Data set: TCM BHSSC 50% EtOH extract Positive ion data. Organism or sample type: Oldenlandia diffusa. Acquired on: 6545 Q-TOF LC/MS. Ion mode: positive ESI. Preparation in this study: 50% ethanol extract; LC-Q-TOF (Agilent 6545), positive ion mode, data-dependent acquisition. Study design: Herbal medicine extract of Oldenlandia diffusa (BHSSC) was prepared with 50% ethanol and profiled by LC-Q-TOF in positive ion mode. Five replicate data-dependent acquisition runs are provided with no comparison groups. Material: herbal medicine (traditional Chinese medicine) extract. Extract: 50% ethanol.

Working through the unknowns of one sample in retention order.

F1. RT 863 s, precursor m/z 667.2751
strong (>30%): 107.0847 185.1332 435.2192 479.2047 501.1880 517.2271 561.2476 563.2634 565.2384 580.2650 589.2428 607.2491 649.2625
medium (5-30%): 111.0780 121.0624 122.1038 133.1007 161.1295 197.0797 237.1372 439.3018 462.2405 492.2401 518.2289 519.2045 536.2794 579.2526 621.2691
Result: Best ion formula, uncertain: C37H39N4O8+. Likely class: Tetrapyrroles and derivatives.
Assigned peaks: 649.2625 = C37H37N4O7+ (loss of H2O); 621.2691 = C36H37N4O6+ (loss of CH2O2); 589.2428 = C35H33N4O5+ (loss of C2H6O3); 565.2384 = C30H35N3O8+•; 563.2634 = C34H35N4O4+; 519.2045 = C36H27N2O2+; 517.2271 = C25H33N4O8+; 492.2401 = C35H30N3+; 462.2405 = C32H32NO2+; 237.1372 = C16H17N2+; 197.0797 = C10H13O4+; 121.0624 = C6H7N3+•; 107.0847 = C8H11+

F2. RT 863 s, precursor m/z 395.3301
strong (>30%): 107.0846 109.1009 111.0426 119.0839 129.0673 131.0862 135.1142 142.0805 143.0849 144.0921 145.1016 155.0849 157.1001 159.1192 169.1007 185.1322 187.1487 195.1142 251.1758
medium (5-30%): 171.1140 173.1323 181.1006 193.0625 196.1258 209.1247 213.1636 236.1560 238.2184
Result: Best ion formula, uncertain: C28H43O+.

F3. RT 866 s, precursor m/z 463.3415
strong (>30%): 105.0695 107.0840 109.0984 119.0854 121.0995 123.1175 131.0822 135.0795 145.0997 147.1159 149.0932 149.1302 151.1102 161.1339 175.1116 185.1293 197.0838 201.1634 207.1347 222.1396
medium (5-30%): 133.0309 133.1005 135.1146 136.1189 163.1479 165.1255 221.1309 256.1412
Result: Best ion formula, uncertain: C28H47O5+.

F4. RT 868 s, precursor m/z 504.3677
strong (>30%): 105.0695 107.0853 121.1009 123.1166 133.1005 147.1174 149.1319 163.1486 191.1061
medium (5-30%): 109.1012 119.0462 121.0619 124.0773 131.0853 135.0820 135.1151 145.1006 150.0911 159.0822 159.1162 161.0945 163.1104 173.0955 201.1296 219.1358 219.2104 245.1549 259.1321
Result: Best ion formula, uncertain: C30H50NO5+.
Assigned peaks: 259.1321 = C16H19O3+; 219.2104 = C16H27+; 191.1061 = C12H15O2+; 173.0955 = C12H13O+; 163.1104 = C11H15O+; 161.0945 = C11H13O+; 159.1162 = C12H15+; 150.0911 = C9H12NO+; 149.1319 = C11H17+; 145.1006 = C11H13+; 131.0853 = C10H11+; 123.1166 = C9H15+; 109.1012 = C8H13+; 107.0853 = C8H11+; 105.0695 = C8H9+

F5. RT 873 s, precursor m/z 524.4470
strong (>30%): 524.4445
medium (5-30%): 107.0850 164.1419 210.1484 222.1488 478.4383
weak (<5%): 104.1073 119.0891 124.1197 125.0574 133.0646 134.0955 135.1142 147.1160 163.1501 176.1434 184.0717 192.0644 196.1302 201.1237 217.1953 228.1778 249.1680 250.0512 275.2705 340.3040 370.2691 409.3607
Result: Fragments with one fitting formula: 147.1160 C11H15+, 134.0955 C9H12N+, 107.0850 C8H11+. No formula scored well. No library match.

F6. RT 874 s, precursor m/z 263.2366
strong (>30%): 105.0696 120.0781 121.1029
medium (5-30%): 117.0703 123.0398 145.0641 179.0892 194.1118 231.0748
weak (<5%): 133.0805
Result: Best ion formula, uncertain: C18H31O+. Another ion of the same compound would help confirm this. Much of the strong signal is not assigned to this ion.

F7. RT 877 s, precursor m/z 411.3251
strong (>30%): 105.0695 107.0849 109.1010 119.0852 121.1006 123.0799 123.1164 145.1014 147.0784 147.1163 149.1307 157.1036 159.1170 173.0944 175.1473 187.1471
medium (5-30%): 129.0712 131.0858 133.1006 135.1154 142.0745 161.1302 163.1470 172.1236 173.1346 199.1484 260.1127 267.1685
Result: Best ion formula, uncertain: C28H43O2+.
Assigned peaks: 187.1471 = C14H19+; 175.1473 = C13H19+; 173.0944 = C12H13O+; 172.1236 = C13H16+•; 163.1470 = C12H19+; 159.1170 = C12H15+; 147.1163 = C11H15+; 145.1014 = C11H13+; 135.1154 = C10H15+; 131.0858 = C10H11+; 123.1164 = C9H15+; 123.0799 = C8H11O+; 119.0852 = C9H11+; 109.1010 = C8H13+; 107.0849 = C8H11+; 105.0695 = C8H9+

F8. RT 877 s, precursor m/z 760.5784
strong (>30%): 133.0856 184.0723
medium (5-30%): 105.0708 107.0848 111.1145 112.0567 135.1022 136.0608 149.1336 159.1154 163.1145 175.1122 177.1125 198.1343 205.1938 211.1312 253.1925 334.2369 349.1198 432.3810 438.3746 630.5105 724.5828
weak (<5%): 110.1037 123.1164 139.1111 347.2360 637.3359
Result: Fragments with one fitting formula: 136.0608 C5H6N5+, 107.0848 C8H11+. No formula scored well. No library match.

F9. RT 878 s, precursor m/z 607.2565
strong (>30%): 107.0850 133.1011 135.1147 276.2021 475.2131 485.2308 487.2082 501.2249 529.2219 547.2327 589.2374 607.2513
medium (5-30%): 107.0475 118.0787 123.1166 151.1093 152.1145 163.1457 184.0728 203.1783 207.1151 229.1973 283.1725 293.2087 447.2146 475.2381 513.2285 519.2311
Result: Precursor loses C2H4O2 to 547.2327, C5H8O4 to 475.2131. Fragments with one fitting formula: 123.1166 C9H15+, 107.0850 C8H11+. No formula scored well. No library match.

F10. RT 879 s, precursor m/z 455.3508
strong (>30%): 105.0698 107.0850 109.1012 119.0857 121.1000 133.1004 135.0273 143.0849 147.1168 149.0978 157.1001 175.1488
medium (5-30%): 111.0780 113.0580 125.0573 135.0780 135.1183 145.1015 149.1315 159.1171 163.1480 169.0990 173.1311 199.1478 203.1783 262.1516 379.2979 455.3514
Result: The ion is C30H47O3+. Likely class: Prenol lipids.
Assigned peaks: 455.3514 = C30H47O3+ precursor; 379.2979 = C27H39O+ (loss of C3H8O2); 203.1783 = C15H23+; 199.1478 = C15H19+; 173.1311 = C13H17+; 163.1480 = C12H19+; 157.1001 = C12H13+; 149.1315 = C11H17+; 147.1168 = C11H15+; 143.0849 = C11H11+; 119.0857 = C9H11+; 109.1012 = C8H13+; 107.0850 = C8H11+; 105.0698 = C8H9+
Ranked candidates for C30H46O3 [M+H]+: 3-Hydroxy-11-ursen-28,13-olide, CC1CCC23CCC4(C)C5(C)CCC6C(C)(C)C(O)CCC6(C)C5C=CC4(OC2=O)C3C1C 0.19; something else 0.81

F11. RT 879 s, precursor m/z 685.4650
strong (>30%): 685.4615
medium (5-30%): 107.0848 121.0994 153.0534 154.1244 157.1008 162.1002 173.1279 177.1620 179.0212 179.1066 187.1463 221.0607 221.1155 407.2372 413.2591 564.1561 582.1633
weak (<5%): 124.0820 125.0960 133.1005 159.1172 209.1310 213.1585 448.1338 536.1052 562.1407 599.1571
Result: Fragments with one fitting formula: 173.1279 C8H17N2O2+, 157.1008 C12H13+, 125.0960 C8H13O+, 107.0848 C8H11+. No formula scored well. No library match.

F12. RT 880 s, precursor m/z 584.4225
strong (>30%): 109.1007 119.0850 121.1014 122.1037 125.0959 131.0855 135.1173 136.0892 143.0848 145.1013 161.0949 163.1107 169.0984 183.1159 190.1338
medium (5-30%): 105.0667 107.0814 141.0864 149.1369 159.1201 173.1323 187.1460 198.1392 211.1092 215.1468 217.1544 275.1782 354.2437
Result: Fragments with one fitting formula: 163.1107 C11H15O+, 143.0848 C11H11+, 125.0959 C8H13O+, 119.0850 C9H11+, 109.1007 C8H13+, 107.0814 C3H11N2O2+. No formula scored well. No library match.

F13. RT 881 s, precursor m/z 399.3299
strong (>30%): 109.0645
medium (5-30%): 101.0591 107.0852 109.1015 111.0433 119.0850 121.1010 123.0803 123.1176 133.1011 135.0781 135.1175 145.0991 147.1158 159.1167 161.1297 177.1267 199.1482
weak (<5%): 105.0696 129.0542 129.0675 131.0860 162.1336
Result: Fragments with one fitting formula: 147.1158 C11H15+, 123.0803 C8H11O+, 119.0850 C9H11+, 111.0433 C6H7O2+, 109.0645 C7H9O+, 107.0852 C8H11+, 101.0591 C5H9O2+. No formula scored well. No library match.

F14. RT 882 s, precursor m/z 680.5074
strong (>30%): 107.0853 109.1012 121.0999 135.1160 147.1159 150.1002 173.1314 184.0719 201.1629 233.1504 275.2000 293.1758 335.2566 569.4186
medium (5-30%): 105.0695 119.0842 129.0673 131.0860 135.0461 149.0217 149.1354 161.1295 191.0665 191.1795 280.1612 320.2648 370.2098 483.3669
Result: Fragments with one fitting formula: 173.1314 C13H17+, 147.1159 C11H15+, 135.1160 C10H15+, 109.1012 C8H13+, 107.0853 C8H11+, 105.0695 C8H9+. No formula scored well. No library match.

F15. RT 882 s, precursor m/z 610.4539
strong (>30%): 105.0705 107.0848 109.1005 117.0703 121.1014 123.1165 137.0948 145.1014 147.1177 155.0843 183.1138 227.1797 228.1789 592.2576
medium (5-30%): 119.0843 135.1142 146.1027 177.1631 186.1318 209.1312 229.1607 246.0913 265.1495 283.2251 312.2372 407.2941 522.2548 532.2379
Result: Fragments with one fitting formula: 155.0843 C12H11+, 123.1165 C9H15+, 109.1005 C8H13+, 107.0848 C8H11+. No formula scored well. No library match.

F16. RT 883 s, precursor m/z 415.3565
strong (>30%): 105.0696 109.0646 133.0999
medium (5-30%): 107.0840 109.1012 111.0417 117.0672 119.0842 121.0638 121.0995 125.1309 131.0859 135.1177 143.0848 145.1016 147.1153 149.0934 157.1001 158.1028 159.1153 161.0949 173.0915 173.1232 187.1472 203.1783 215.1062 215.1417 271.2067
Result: Likely formula C28H46O2 ([M+H]+, ion C28H47O2+). Likely class: Steroids and steroid derivatives.
Assigned peaks: 215.1417 = C15H19O+; 203.1783 = C15H23+; 187.1472 = C14H19+; 161.0949 = C11H13O+; 159.1153 = C12H15+; 157.1001 = C12H13+; 147.1153 = C11H15+; 143.0848 = C11H11+; 125.1309 = C9H17+; 121.0638 = C8H9O+; 119.0842 = C9H11+; 109.1012 = C8H13+; 109.0646 = C7H9O+; 107.0840 = C8H11+; 105.0696 = C8H9+
Ranked candidates for C28H46O2 [M+H]+: CC(C)C(C)CCC(C)C1CCC2C3CCC4CC(=O)C=CC4(C)C3C(O)CC12C 0.19; Cholesterol Formate, CC(C)CCCC(C)C1CCC2C3CC=C4CC(OC=O)CCC4(C)C3CCC12C 0.13; C=C1C(=CC=C2CCCC3(C)C2CCC3C(C)CCC(C)C(C)C)CC(O)CC1O 0.11; something else 0.57

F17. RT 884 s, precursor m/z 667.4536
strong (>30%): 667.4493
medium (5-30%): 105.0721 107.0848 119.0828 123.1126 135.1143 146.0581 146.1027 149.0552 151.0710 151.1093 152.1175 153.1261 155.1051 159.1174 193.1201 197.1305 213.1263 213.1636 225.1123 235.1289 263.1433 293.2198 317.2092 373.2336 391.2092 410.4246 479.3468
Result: Fragments with one fitting formula: 152.1175 C8H14N3+, 107.0848 C8H11+. No formula scored well. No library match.

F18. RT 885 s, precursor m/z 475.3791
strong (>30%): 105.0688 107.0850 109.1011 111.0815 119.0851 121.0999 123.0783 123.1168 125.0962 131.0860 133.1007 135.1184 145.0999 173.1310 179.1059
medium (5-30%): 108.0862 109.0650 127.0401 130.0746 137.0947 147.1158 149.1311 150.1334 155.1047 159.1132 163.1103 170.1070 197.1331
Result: Fragments with one fitting formula: 173.1310 C13H17+, 149.1311 C11H17+, 147.1158 C11H15+, 145.0999 C11H13+, 123.1168 C9H15+, 119.0851 C9H11+, 109.1011 C8H13+, 107.0850 C8H11+, 105.0688 C8H9+. No formula scored well. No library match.

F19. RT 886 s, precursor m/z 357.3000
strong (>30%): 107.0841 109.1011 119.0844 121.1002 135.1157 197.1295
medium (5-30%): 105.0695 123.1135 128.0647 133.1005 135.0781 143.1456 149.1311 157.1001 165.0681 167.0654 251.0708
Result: Best ion formula, uncertain: C21H41O4+.
Assigned peaks: 157.1001 = C12H13+; 149.1311 = C11H17+; 135.1157 = C10H15+; 119.0844 = C9H11+; 109.1011 = C8H13+; 107.0841 = C8H11+; 105.0695 = C8H9+
